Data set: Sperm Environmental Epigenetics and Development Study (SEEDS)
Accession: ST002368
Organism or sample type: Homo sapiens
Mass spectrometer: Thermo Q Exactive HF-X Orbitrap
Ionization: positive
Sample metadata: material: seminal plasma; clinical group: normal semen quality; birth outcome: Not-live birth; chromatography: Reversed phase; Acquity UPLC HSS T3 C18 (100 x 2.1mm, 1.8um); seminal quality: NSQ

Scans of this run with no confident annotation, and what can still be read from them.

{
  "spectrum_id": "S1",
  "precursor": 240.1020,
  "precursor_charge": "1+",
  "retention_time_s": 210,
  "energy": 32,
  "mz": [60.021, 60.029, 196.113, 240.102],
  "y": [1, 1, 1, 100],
  "annotation": ["", "", "C14H14N+ (CO2 lost)", "C15H14NO2+ precursor"]
}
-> Ion formula probably C15H14NO2+.

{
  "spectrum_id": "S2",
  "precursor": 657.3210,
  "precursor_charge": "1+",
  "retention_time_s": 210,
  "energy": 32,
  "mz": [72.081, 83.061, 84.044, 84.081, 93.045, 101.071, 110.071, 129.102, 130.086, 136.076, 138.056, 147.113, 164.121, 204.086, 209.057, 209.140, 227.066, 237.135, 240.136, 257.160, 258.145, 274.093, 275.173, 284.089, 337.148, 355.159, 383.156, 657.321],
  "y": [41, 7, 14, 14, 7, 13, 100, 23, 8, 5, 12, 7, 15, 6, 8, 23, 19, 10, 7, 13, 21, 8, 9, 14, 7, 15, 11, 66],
  "annotation": ["C4H10N+", "C4H7N2+", "C4H6NO+", "C5H10N+", "C5H5N2+", "C4H9N2O+", "C5H8N3+", "C6H13N2O+", "C6H12NO2+", "C8H10NO+", "C7H8NO2+", "C6H15N2O2+", "", "C8H14NO5+", "", "C10H17N4O+", "C9H11N2O5+", "C11H17N4O2+", "", "C11H21N4O3+", "", "", "C12H19N8+", "C12H10N7O2+", "", "C14H27O10+", "", "C27H45N8O11+ precursor"]
}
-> Ion formula probably C27H45N8O11+. The call may need more than this one scan. The spectrum may be mixed.

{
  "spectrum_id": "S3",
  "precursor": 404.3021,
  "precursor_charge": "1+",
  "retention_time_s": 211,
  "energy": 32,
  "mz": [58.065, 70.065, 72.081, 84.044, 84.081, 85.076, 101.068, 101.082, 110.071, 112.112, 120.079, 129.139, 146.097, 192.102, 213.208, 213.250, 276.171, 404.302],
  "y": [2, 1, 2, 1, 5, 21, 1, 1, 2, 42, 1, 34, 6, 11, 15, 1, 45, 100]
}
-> Candidate ion formulas, none certain: C22H38N5O2+, score 0.85. If right, neutral C22H37N5O2, [M+H]+. If C22H38N5O2+: fragment formulas: 276.171 C15H22N3O2+, 213.208 C11H25N4+, 192.102 C11H14NO2+, 146.097 C10H12N+, 129.139 C7H17N2+, 112.112 C7H14N+, 110.071 C5H8N3+, 85.076 C4H9N2+, 84.081 C5H10N+, 72.081 C4H10N+.

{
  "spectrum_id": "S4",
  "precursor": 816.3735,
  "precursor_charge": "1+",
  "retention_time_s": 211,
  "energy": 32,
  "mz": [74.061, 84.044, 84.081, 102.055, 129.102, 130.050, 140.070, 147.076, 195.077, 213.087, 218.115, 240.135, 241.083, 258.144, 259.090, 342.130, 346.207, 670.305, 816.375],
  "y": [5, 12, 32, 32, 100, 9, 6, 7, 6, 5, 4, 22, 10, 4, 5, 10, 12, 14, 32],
  "annotation": ["C3H8NO+", "C4H6NO+", "C5H10N+", "C4H8NO2+", "C6H13N2O+", "C5H8NO3+", "C7H10NO2+", "C5H11N2O3+", "C9H11N2O3+", "C9H13N2O4+", "C9H12N7+", "C11H18N3O3+", "", "", "", "", "C12H26N8O4+•", "", "C33H54N9O15+ precursor"]
}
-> Ion formula probably C33H54N9O15+.

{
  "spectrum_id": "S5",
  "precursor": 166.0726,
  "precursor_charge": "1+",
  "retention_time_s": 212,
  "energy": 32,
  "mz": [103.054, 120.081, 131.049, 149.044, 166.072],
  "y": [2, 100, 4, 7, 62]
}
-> Ion formula probably C6H8N5O+. Much of the strong signal is not assigned to this ion. The spectrum may be mixed.

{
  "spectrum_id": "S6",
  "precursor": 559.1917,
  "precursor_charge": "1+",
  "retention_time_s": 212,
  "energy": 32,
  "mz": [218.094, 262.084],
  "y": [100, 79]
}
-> Candidate ion formulas, none certain: C27H31N2O11+, score 0.13.

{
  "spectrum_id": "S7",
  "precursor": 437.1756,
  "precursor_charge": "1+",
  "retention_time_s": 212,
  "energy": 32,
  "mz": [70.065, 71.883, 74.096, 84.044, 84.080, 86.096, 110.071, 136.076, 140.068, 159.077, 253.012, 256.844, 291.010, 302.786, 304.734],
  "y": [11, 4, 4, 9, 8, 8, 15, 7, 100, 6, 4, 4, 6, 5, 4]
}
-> Low-mass fragments fit 159.077 C6H11N2O3+, 136.076 C8H10NO+, 110.071 C5H8N3+, 86.096 C5H12N+, 84.080 C5H10N+, 84.044 C4H6NO+, 70.065 C4H8N+. Possible markers: 110.071 (histidine immonium). The spectrum may be mixed.

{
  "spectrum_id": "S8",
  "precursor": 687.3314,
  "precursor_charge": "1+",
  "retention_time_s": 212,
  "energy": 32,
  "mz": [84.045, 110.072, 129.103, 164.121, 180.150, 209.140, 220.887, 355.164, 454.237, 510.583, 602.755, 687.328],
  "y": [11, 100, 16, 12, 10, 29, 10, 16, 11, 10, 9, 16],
  "annotation": ["C4H6NO+", "C5H8N3+", "C6H13N2O+", "C11H16O+•", "C10H18N3+", "C10H17N4O+", "", "", "", "", "", "C28H47N8O12+ precursor"]
}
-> Ion C28H47N8O12+, likely [M+H]+ of C28H46N8O12; structure open. A better scan would help confirm this.
Chance of each structure for C28H46N8O12 [M+H]+: CC(C)C(NC(=O)C(CC(=O)O)NC(=O)C(CCCCN)NC(=O)C1CCC(=O)N1)C(=O)NC(CO)C(=O)NC(CCC(N)=O)C(=O)O (in silico), p=0.15; not listed, p=0.85

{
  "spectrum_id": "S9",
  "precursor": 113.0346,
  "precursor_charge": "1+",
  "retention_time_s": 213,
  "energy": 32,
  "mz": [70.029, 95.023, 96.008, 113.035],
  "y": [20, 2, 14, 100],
  "annotation": ["C3H4NO+ (HNCO lost)", "C4H3N2O+ (H2O lost)", "C4H2NO2+ (NH3 lost)", "C4H5N2O2+ precursor"]
}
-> [M+H]+ of C4H4N2O2; probably Uracil, O=c1cc[nH]c(=O)[nH]1 or a near isomer. Class: Diazines.
Chance of each structure for C4H4N2O2 [M+H]+: Uracil, O=c1cc[nH]c(=O)[nH]1, p=0.40; not listed, p=0.60

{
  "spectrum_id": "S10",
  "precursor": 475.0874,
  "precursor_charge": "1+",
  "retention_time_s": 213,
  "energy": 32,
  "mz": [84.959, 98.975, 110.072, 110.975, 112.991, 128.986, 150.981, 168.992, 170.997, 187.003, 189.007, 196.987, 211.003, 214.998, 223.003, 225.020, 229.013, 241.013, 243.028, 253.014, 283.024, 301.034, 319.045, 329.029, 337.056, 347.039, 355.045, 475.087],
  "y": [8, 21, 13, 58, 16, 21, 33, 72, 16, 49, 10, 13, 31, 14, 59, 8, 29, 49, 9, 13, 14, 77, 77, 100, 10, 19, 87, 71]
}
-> Neutral losses: C6H10O4 to 329.029, C12H20O10 to 150.981. Low-mass fragments fit 110.072 C5H8N3+.

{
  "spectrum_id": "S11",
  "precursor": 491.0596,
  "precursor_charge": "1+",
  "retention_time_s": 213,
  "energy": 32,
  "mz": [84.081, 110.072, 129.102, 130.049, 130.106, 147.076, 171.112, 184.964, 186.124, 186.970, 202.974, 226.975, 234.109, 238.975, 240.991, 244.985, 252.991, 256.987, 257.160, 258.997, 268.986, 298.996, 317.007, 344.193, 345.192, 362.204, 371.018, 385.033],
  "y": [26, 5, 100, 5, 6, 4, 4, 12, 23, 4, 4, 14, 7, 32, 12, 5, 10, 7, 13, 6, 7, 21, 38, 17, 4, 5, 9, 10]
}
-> Low-mass fragments fit 129.102 C6H13N2O+, 84.081 C5H10N+. Possible markers: 84.081 (lysine or pipecolate immonium).

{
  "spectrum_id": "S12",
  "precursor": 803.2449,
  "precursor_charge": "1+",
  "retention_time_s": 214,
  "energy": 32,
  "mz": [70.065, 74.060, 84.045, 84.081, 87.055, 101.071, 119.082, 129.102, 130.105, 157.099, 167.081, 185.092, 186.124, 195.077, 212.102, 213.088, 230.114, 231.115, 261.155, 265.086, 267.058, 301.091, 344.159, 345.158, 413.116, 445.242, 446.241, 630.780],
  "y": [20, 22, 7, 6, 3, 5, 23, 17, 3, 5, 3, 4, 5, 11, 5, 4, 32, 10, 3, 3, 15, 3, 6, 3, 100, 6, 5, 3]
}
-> Low-mass fragments fit 129.102 C6H13N2O+, 119.082 C4H11N2O2+, 84.081 C5H10N+, 84.045 C4H6NO+, 74.060 C3H8NO+, 70.065 C4H8N+. Possible markers: 70.065 (proline immonium).

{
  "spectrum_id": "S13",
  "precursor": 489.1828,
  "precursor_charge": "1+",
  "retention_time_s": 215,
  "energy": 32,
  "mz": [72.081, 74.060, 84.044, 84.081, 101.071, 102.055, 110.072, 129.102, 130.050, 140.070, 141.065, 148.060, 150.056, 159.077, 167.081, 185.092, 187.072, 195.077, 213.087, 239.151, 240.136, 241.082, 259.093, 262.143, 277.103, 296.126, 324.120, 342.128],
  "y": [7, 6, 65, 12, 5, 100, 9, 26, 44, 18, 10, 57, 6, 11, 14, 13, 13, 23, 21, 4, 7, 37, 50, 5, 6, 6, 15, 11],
  "annotation": ["C4H10N+", "C3H8NO+", "C4H6NO+", "C5H10N+", "C4H9N2O+", "C4H8NO2+", "C5H8N3+", "C6H13N2O+", "C5H8NO3+", "C7H10NO2+", "", "C5H10NO4+", "C8H8NO2+", "C6H11N2O3+", "C8H11N2O2+", "C8H13N2O3+", "C7H11N2O4+", "C9H11N2O3+", "C9H13N2O4+", "", "", "C10H13N2O5+", "C10H15N2O6+", "C15H20NO3+", "C10H17N2O7+", "", "C14H18N3O6+", ""]
}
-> Ion C19H29N4O11+, likely [M+H]+ of C19H28N4O11; structure open. The spectrum may be mixed.
Chance of each structure: CC(O)C(NC(=O)C1CCC(=O)N1)C(=O)NC(CCC(=O)O)C(=O)NC(CCC(=O)O)C(=O)O as [M+H]+ (in silico), p=0.08; CC(O)C(NC(=O)C(N)CCC(=O)O)C(=O)NC(CCC(=O)O)C(=O)NC(CCC(=O)O)C(=O)O as [M+H-H2O]+ (in silico), p=0.04; not listed, p=0.88

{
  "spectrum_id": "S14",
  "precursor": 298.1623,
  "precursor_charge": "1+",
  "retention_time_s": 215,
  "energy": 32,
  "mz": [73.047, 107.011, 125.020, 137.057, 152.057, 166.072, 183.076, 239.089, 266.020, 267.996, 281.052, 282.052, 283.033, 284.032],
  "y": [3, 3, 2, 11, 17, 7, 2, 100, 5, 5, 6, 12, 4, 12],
  "annotation": ["", "", "", "C6H10NaO2+", "", "C5H12NO5+", "", "C10H16NaO5+ (C3H9N lost)", "", "", "", "", "", ""]
}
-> Tentatively the lipid CAR 6:0;O (C13H25NO5, [M+Na]+). Another ion of the same compound would help confirm this. The spectrum may be mixed.

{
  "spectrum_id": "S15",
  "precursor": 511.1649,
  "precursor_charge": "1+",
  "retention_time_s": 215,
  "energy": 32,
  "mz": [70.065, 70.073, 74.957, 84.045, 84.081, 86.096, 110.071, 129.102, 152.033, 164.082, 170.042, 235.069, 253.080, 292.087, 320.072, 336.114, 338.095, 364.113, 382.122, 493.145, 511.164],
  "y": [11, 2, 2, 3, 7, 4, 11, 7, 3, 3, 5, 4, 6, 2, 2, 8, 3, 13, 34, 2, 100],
  "annotation": ["C4H8N+", "", "", "C4H6NO+", "C5H10N+", "C5H12N+", "C5H8N3+", "C6H13N2O+", "", "C8H10N3O+", "C5H9NNaO4+", "C9H12N2NaO4+", "C9H14N2NaO5+", "C7H18NO11+", "C10H14N3O9+", "", "C12H17N3NaO7+", "", "C14H21N3NaO8+", "", "C19H28N4NaO11+ precursor"]
}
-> Ion C19H28N4NaO11+, likely [M+Na]+ of C19H28N4O11; structure open. Another ion of the same compound would help confirm this. The spectrum may be mixed.

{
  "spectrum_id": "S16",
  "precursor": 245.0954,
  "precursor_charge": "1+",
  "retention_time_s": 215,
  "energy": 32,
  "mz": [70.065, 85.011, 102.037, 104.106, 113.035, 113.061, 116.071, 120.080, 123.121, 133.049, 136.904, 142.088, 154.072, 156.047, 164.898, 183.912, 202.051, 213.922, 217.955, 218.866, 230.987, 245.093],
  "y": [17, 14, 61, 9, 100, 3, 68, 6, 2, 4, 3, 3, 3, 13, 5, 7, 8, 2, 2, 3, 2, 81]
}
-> Low-mass fragments fit 116.071 C5H10NO2+, 113.035 C4H5N2O2+, 70.065 C4H8N+. Possible markers: 70.065 (proline immonium). Candidate ion formulas, none certain: C10H17N2O3S+, score 0.31. The spectrum may be mixed.

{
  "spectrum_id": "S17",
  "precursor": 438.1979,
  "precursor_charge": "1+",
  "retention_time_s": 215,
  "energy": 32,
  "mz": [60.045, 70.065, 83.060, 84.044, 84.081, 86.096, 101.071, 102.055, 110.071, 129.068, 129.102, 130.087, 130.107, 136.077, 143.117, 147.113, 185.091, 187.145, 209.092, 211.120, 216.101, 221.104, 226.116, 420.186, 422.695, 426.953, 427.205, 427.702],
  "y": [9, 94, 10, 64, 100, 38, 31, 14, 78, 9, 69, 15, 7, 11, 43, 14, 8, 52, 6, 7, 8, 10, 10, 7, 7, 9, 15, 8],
  "annotation": ["C2H6NO+", "C4H8N+", "C4H7N2+", "C4H6NO+", "C5H10N+", "C5H12N+", "C4H9N2O+", "C4H8NO2+", "C5H8N3+", "", "C6H13N2O+", "C6H12NO2+", "", "C8H10NO+", "C7H15N2O+", "C6H15N2O2+", "C8H13N2O3+", "C9H19N2O2+", "C10H13N2O3+", "C9H15N4O2+", "", "C10H13N4O2+", "", "", "", "", "", ""]
}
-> [M+H]+ of C19H27N5O7; a weak lead is NC(=O)CCC(N)C(=O)NC(CCC(N)=O)C(=O)NC(Cc1ccc(O)cc1)C(=O)O or something close to it. A better scan would help confirm this. The spectrum may be mixed.
Chance of each structure for C19H27N5O7 [M+H]+: NC(=O)CCC(N)C(=O)NC(CCC(N)=O)C(=O)NC(Cc1ccc(O)cc1)C(=O)O, p=0.59; not listed, p=0.41

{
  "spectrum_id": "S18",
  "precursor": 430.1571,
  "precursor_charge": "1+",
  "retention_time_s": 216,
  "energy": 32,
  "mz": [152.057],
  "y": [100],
  "annotation": ["C5H6N5O+"]
}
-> Ion C16H24N5O9+, likely [M+H]+ of C16H23N5O9; structure open. A better scan would help confirm this.

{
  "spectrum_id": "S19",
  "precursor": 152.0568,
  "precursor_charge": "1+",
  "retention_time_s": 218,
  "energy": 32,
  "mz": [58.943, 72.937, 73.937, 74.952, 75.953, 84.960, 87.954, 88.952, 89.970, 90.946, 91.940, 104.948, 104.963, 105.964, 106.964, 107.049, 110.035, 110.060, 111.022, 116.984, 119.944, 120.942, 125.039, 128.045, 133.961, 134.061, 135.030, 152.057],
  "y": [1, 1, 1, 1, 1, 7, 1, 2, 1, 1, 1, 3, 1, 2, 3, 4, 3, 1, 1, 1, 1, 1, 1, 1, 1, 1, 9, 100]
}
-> Ion formula probably C5H6N5O+.
